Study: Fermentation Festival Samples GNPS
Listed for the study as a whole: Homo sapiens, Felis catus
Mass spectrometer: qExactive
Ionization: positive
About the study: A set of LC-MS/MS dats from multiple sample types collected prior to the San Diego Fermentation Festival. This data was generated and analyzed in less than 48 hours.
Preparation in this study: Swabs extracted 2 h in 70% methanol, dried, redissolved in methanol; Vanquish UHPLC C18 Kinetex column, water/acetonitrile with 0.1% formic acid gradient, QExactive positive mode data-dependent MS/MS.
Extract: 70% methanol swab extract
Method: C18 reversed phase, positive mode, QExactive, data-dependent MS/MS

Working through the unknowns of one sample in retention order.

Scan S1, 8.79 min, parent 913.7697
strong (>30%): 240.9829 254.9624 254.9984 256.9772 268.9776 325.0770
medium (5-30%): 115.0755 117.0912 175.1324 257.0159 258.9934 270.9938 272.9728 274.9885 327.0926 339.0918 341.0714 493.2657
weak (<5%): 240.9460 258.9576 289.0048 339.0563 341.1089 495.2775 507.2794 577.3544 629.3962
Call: Small ions: 117.0912 C6H13O2+, 115.0755 C6H11O2+.

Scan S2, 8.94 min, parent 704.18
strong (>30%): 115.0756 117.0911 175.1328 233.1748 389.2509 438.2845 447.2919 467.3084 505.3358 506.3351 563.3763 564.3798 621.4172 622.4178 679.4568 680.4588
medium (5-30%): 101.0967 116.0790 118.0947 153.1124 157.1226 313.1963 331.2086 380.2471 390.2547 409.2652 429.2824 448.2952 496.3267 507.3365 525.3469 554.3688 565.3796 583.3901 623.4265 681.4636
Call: Small ions: 157.1226 C9H17O2+, 117.0911 C6H13O2+, 115.0756 C6H11O2+, 101.0967 C6H13O+.

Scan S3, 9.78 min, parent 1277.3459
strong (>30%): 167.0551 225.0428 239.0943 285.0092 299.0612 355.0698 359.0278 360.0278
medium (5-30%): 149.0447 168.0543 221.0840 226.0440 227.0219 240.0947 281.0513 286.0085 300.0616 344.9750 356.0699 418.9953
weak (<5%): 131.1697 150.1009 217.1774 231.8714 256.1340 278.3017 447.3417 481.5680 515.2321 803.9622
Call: Reads as siloxane background ion.

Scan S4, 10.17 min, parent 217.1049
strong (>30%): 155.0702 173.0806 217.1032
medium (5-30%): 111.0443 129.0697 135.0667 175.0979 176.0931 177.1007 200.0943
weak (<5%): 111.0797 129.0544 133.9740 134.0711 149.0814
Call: Small ions: 134.0711 C7H8N3+, 129.0697 C10H9+.

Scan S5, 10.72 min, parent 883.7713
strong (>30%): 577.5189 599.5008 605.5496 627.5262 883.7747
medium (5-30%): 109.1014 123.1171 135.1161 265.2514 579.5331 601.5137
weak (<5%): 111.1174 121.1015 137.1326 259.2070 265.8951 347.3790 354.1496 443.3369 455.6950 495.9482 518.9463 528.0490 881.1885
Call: Small ions: 137.1326 C10H17+, 135.1161 C10H15+, 123.1171 C9H15+, 111.1174 C8H15+, 109.1014 C8H13+.

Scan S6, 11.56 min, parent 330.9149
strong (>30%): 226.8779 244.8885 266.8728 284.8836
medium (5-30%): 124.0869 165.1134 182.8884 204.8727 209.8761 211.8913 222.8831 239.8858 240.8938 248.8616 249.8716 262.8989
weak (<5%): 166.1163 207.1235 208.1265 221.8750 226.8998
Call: Reads as inorganic or metal-containing ion.
